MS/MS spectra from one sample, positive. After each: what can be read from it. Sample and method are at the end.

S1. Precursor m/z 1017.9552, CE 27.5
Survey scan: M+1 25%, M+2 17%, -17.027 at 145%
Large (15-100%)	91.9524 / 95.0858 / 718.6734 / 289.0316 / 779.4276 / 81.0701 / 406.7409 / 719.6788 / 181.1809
Composition C64H125N2O6+; not identified further. Another ion of the same compound would help confirm this. Some main peaks are unassigned, so the spectrum may be mixed. It comes off at 22.3 min.

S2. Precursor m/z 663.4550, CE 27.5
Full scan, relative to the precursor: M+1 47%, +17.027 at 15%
Large (15-100%)	495.2667 [C30H40O4P+] / 551.3330 [C34H48O4P+] / 439.2039 [C26H32O4P+] / 91.9529 / 71.0859 [C5H11+]
Small (0-15%)	57.0707 [C4H9+] / 607.3947 [C38H56O4P+ loss of C4H8] / 95.0862 [C7H11+] / 81.0705 [C6H9+] / 83.0858 [C6H11+] / 85.1018 [C6H13+] / 383.1448 [C22H24O4P+] / 488.5965 / 320.8494 / 530.2218 / 55.0294 / 91.9478 / 416.4760 / 131.0385 / 51.9793
Tentatively Tris(2,4-di-tert-butylphenyl)phosphate, CC(C)(C)c1ccc(OP(=O)(Oc2ccc(C(C)(C)C)cc2C(C)(C)C)Oc2ccc(C(C)(C)C)cc2C(C)(C)C)c(C(C)(C)C)c1 or a related isomer (C42H63O4P, [M+H]+). Confidence 0.69. It comes off at 22.3 min.
Possible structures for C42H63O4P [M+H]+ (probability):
Tris(2,4-di-tert-butylphenyl)phosphate, CC(C)(C)c1ccc(OP(=O)(Oc2ccc(C(C)(C)C)cc2C(C)(C)C)Oc2ccc(C(C)(C)C)cc2C(C)(C)C)c(C(C)(C)C)c1, p=45%
tris(3,5-ditert-butylphenyl) phosphate, CC(C)(C)c1cc(OP(=O)(Oc2cc(C(C)(C)C)cc(C(C)(C)C)c2)Oc2cc(C(C)(C)C)cc(C(C)(C)C)c2)cc(C(C)(C)C)c1, p=4%
none of these, p=51%

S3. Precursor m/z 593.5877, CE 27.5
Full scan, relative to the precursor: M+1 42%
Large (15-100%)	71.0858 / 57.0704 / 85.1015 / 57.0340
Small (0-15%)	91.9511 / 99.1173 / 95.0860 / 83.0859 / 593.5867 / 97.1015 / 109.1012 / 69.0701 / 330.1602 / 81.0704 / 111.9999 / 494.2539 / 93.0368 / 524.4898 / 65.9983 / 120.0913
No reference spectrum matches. Candidate ion formulas, none certain: C39H77O3+ 0.79. The first would be C39H76O3 as [M+H]+. If C39H77O3+: assigned ions: 99.1173 C7H15+, 95.0860 C7H11+, 85.1015 C6H13+, 83.0859 C6H11+, 71.0858 C5H11+, 57.0704 C4H9+, 57.0340 C3H5O+. It comes off at 22.3 min.

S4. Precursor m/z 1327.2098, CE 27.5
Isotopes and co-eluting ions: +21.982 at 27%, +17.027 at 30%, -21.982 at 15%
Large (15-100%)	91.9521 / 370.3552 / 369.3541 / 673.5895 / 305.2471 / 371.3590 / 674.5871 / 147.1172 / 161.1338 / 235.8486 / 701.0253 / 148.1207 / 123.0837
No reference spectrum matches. No formula scored well. Small ions: 161.1338 C12H17+, 147.1172 C11H15+. It comes off at 22.3 min.

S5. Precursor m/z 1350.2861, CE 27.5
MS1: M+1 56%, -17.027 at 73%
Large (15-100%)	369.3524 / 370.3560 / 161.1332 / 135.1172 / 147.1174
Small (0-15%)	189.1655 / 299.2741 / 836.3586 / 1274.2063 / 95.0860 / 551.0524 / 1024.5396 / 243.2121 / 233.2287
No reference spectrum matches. No formula scored well. Small ions: 161.1332 C12H17+, 147.1174 C11H15+, 135.1172 C10H15+, 95.0860 C7H11+. It comes off at 22.3 min.

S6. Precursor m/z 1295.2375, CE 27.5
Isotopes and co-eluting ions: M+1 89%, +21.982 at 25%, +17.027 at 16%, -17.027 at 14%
Large (15-100%)	369.3527 [C27H45+] / 91.9534 / 161.1326 [C12H17+]
Small (0-15%)	634.4016 / 135.1167 [C10H15+] / 147.1170 [C11H15+] / 531.4407 / 121.1012 [C9H13+] / 407.2638 / 100.0961 / 98.9986
Likely CCCCCCCCCCCCCCCCC(=O)OC1CCC2(C)C(=CCC3C2CCC2(C)C(C(C)CCCC(C)C)CCC32)C1 or a close isomer (C44H78O2, [2M+NH4]+). Another ion of the same compound would help confirm this. Confidence 0.84. It comes off at 22.3 min.

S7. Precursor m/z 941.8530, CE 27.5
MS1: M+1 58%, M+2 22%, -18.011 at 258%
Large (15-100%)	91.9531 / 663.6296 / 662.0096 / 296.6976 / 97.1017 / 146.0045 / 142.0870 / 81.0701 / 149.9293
Tentative composition C61H113O6+. It comes off at 22.3 min.

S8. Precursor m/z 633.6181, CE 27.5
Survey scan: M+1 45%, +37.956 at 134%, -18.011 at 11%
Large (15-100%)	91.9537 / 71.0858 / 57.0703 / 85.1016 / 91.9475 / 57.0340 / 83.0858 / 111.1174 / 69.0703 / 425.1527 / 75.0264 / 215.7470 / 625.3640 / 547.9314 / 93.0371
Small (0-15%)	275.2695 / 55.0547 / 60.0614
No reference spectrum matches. No formula scored well. Small ions: 111.1174 C8H15+, 85.1016 C6H13+, 83.0858 C6H11+, 71.0858 C5H11+, 69.0703 C5H9+, 57.0703 C4H9+, 57.0340 C3H5O+, 55.0547 C4H7+. It comes off at 22.3 min.

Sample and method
Organism or sample type: Mus musculus
Instrument: Thermo Q Exactive Orbitrap
This injection: treatment: vehicle; material: blood plasma; medium: control diet; sample source: Plasma; diet: ctrl; chromatography: Reversed phase; Thermo Acclaim C30 (150 x 2.1mm,3um)
Title: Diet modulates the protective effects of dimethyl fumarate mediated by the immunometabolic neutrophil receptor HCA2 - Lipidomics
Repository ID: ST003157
